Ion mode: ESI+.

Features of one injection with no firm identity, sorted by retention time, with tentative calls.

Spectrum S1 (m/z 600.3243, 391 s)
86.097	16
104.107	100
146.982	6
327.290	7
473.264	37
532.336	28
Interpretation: Small ions: 104.107 C5H14NO+, 86.097 C5H12N+. Possible markers: 104.107 (choline), 86.097 (leucine or isoleucine immonium).

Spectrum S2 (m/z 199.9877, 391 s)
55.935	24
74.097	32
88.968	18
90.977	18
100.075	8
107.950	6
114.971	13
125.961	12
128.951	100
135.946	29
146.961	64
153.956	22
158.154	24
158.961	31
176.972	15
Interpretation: Likely inorganic or metal-containing ion.

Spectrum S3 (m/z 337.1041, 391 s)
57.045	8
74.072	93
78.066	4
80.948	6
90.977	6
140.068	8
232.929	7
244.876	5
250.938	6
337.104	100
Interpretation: Tentative composition C18H18NaO5+. Another ion of the same compound would help confirm this.

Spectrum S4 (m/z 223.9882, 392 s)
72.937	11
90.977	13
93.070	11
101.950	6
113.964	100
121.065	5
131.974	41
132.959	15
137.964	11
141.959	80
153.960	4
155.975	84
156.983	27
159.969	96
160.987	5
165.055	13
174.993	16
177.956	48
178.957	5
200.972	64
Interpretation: Likely inorganic or metal-containing ion.

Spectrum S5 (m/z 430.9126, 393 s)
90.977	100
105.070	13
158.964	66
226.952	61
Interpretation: Reads as salt cluster ion (C6H6O12Na7+).

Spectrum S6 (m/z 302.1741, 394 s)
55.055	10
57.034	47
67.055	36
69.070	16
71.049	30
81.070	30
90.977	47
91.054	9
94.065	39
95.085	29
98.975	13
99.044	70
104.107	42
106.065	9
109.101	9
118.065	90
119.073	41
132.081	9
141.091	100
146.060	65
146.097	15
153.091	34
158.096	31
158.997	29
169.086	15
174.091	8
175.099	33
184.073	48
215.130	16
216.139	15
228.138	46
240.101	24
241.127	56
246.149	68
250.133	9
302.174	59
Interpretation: Small ions: 141.091 C8H13O2+, 118.065 C8H8N+, 99.044 C5H7O2+. Candidate ion formulas, none certain: C18H24NO3+, score 0.46.

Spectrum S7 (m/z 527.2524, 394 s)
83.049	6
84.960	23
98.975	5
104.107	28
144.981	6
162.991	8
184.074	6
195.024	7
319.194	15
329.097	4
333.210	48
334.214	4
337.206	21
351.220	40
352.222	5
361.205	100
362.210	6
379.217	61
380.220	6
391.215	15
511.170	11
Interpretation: Losses from the precursor: C6H8O6 to 351.220. Tentative composition C25H45KO7P+. Another ion of the same compound would help confirm this.

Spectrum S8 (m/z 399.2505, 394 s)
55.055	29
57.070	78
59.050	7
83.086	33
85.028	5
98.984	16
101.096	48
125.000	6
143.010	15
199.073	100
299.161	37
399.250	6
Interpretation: [M+H]+ of C18H39O7P, probably Tri(butoxyethyl)phosphate, CCCCOCCOP(=O)(OCCOCCCC)OCCOCCCC. Class: Organic phosphoric acids and derivatives.
Possible structures for C18H39O7P [M+H]+ (probability): 86% Tri(butoxyethyl)phosphate, CCCCOCCOP(=O)(OCCOCCCC)OCCOCCCC; 14% not listed

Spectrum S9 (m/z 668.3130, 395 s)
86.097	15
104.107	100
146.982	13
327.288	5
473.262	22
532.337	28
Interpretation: Small ions: 104.107 C5H14NO+, 86.097 C5H12N+. Possible markers: 104.107 (choline).

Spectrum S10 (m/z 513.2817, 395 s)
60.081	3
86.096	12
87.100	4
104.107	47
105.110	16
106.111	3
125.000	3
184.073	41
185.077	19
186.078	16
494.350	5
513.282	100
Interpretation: Small ions: 104.107 C5H14NO+, 86.096 C5H12N+, 60.081 C3H10N+. Possible markers: 104.107 (choline).

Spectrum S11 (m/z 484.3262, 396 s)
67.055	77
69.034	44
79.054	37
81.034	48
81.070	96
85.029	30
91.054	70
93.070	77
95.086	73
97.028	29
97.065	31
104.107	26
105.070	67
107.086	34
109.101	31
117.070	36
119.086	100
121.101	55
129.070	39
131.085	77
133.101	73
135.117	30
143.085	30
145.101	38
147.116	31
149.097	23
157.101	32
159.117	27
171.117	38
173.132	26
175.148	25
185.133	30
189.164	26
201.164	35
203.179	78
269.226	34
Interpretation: Tentative composition C26H46NO7+.

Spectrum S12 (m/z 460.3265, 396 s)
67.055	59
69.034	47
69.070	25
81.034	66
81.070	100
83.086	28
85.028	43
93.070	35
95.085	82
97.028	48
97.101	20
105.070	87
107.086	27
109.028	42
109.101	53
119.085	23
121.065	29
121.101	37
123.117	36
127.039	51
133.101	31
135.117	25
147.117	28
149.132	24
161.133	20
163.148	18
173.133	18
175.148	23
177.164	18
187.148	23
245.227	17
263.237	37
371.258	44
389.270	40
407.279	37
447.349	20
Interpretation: A weak lead: FA 18:2 ester of glucose, C24H42O7, [M+NH4]+.

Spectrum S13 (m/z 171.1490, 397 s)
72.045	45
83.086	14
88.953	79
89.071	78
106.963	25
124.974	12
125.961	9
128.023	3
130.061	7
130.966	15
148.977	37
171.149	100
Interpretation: C9H19N2O+; most likely C9H18N2O as [M+H]+. No structure assigned.

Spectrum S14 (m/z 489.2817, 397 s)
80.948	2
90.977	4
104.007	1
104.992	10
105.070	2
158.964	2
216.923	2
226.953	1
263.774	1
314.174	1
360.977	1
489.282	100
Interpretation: Ion formula C26H42NaO7+; adduct and structure open. Another ion of the same compound would help confirm this.

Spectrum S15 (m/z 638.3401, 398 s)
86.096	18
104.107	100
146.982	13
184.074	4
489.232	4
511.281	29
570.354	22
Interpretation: Small ions: 104.107 C5H14NO+, 86.096 C5H12N+. Possible markers: 104.107 (choline).
